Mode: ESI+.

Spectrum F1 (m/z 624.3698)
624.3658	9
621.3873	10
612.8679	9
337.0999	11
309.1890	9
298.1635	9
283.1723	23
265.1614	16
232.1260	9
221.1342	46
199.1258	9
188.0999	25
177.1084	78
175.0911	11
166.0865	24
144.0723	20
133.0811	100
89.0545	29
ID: Fragments with one fitting formula: 166.0865 C9H12NO2+. Elutes at 4.2 min.

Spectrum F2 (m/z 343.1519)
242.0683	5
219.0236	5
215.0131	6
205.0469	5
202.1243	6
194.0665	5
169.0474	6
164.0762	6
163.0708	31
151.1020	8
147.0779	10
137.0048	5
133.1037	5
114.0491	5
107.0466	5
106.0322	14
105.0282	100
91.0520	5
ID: Tentative composition C20H23O5+. Some main peaks are unassigned, so the spectrum may be mixed. Elutes at 4.3 min.

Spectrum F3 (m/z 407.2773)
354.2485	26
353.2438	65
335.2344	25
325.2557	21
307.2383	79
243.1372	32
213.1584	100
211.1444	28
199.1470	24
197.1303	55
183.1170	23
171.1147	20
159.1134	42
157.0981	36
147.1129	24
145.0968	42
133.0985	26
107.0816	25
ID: Ion formula C24H39O5+; adduct and structure open. A better scan would help confirm this. Some main peaks are unassigned, so the spectrum may be mixed. Elutes at 4.7 min.

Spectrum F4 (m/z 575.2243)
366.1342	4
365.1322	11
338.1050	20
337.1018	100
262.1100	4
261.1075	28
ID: Tentative composition C31H36NaO9+. A better scan would help confirm this. Elutes at 4.7 min.

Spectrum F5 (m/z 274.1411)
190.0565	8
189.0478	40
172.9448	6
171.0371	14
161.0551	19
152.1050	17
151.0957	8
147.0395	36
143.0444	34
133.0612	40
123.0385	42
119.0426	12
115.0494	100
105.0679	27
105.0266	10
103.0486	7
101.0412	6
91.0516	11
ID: Not annotated. Elutes at 4.9 min.

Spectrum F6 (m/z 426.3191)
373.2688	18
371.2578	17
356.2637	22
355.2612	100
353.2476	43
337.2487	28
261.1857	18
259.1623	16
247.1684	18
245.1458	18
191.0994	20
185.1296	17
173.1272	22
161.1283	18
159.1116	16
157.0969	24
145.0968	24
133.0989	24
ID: [M+NH4]+ of C24H40O5; probably cholic acid, CC(CCC(=O)O)C1CCC2C3C(O)CC4CC(O)CCC4(C)C3CC(O)C12C or a near isomer. Some main peaks are unassigned, so the spectrum may be mixed. Elutes at 5.1 min.

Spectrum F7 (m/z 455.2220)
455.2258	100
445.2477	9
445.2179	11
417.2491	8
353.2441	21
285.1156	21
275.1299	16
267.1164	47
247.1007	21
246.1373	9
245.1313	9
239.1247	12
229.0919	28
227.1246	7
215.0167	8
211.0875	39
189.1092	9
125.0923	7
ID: Tentative composition C21H36NaO9+. Another ion of the same compound would help confirm this. Elutes at 5.1 min.

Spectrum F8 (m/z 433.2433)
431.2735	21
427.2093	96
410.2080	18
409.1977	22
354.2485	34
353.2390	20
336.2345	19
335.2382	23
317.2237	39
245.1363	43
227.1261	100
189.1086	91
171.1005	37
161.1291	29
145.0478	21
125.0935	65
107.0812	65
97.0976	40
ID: Tentative composition C21H37O9+. A better scan would help confirm this. Some main peaks are unassigned, so the spectrum may be mixed. Elutes at 5.1 min.

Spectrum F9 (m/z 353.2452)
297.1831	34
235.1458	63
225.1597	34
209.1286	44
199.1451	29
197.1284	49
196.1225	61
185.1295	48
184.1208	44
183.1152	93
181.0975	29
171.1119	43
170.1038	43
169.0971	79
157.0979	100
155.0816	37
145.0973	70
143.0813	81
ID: Ion formula C24H33O2+; adduct and structure open. May be an in-source fragment. Some main peaks are unassigned, so the spectrum may be mixed. Elutes at 5.1 min.

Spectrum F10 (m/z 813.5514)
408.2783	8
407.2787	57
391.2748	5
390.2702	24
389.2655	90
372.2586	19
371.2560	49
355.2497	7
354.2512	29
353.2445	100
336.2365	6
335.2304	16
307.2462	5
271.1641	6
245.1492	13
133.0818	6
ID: Ion formula C48H77O10+; adduct and structure open. A better scan would help confirm this. Elutes at 5.2 min.

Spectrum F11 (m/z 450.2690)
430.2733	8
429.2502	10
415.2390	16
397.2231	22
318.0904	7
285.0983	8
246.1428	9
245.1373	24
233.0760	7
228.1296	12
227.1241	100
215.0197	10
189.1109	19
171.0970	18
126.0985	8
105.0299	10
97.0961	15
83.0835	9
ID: Tentative composition C21H40NO9+. A better scan would help confirm this. Some main peaks are unassigned, so the spectrum may be mixed. Elutes at 5.2 min.

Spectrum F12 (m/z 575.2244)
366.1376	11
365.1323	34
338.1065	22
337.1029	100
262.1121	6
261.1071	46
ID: Tentative composition C31H36NaO9+. Elutes at 5.2 min.

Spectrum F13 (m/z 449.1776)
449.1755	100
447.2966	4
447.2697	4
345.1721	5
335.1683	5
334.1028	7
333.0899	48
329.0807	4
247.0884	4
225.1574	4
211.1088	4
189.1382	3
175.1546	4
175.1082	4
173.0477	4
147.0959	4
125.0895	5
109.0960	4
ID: Tentative composition C21H30NaO9+. A better scan would help confirm this. Elutes at 5.3 min.

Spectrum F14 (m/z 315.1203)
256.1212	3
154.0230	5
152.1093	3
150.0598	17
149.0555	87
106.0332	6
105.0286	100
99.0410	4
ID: Ion formula C18H19O5+; adduct and structure open. Some main peaks are unassigned, so the spectrum may be mixed. Elutes at 5.3 min.

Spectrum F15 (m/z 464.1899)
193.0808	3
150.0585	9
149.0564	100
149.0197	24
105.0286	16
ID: Ion formula C23H30NO9+; adduct and structure open. A better scan would help confirm this. Some main peaks are unassigned, so the spectrum may be mixed. Elutes at 5.4 min.

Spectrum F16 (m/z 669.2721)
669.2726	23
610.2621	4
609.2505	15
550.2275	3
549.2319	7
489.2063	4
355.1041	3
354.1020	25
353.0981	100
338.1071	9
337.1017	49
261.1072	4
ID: Tentative composition C30H46NaO15+. Elutes at 5.5 min.
Peak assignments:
669.2726 precursor
609.2505 C28H42NaO13+ (loss of C2H4O2)

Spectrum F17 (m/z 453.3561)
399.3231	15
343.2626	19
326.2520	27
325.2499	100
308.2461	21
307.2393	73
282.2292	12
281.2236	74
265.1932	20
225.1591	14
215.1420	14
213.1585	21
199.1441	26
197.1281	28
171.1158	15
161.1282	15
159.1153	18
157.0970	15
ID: Tentative composition C27H49O5+. A better scan would help confirm this. Some main peaks are unassigned, so the spectrum may be mixed. Elutes at 5.6 min.

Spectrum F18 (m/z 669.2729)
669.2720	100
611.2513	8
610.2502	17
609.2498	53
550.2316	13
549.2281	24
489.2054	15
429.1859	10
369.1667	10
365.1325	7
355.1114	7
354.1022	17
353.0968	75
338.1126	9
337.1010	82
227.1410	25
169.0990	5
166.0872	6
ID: Tentative composition C30H46NaO15+. A better scan would help confirm this. Elutes at 5.6 min.
Peak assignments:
669.2720 precursor
609.2498 C28H42NaO13+ (loss of C2H4O2)
549.2281 C26H38NaO11+
429.1859 C22H30NaO7+
369.1667 C20H26NaO5+
365.1325 C29H17+
355.1114 C27H15O+
227.1410 C14H20NaO+

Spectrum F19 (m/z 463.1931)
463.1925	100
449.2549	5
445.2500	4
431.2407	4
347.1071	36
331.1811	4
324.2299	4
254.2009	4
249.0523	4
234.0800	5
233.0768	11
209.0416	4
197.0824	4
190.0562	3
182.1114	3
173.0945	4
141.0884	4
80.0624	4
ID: Unassigned. Elutes at 5.6 min.

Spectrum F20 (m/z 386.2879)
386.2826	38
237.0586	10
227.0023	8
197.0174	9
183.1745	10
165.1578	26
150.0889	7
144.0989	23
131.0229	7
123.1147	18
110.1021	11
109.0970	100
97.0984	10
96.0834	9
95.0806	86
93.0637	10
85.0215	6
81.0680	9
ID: Tentative composition C21H40NO5+. Some main peaks are unassigned, so the spectrum may be mixed. Elutes at 5.7 min.

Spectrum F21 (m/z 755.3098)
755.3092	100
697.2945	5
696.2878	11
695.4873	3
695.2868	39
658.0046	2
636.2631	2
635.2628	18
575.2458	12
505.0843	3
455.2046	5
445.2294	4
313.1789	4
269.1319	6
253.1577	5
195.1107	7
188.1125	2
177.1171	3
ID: Tentative composition C34H52NaO17+. A better scan would help confirm this. Elutes at 5.7 min.
Peak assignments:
755.3092 precursor
695.2868 C32H48NaO15+ (loss of C2H4O2)
635.2628 C30H44NaO13+
575.2458 C28H40NaO11+
455.2046 C24H32NaO7+
313.1789 C20H25O3+
269.1319 C21H17+
253.1577 C18H21O+

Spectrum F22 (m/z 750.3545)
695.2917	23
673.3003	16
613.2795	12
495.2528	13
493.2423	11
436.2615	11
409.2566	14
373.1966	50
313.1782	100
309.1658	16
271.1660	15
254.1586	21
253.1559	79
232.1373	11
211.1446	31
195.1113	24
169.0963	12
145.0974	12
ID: Tentative composition C34H56NO17+. Another ion of the same compound would help confirm this. Elutes at 5.7 min.

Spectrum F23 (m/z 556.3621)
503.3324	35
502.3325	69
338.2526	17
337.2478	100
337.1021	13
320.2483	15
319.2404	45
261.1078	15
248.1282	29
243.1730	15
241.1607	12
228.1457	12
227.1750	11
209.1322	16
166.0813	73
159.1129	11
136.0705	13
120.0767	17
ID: Ion formula C33H50NO6+; adduct and structure open. Elutes at 5.8 min.

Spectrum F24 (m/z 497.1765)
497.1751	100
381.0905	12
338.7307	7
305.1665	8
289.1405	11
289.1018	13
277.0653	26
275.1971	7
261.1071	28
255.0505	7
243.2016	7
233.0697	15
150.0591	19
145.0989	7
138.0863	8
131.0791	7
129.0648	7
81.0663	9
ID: Tentative composition C25H30NaO9+. A better scan would help confirm this. Elutes at 5.8 min.

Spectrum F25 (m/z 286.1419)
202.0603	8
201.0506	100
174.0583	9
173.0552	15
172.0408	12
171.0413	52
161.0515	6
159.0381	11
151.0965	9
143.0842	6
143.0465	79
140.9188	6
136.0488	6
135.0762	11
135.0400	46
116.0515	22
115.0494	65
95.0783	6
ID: Unknown. Elutes at 5.8 min.

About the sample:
Organism: Homo sapiens
Instrument: maXis
Study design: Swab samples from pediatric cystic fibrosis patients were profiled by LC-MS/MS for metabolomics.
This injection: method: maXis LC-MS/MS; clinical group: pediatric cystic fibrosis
Title: Pediatric CF samples
Keywords: Cystic fibrosis, pediatric
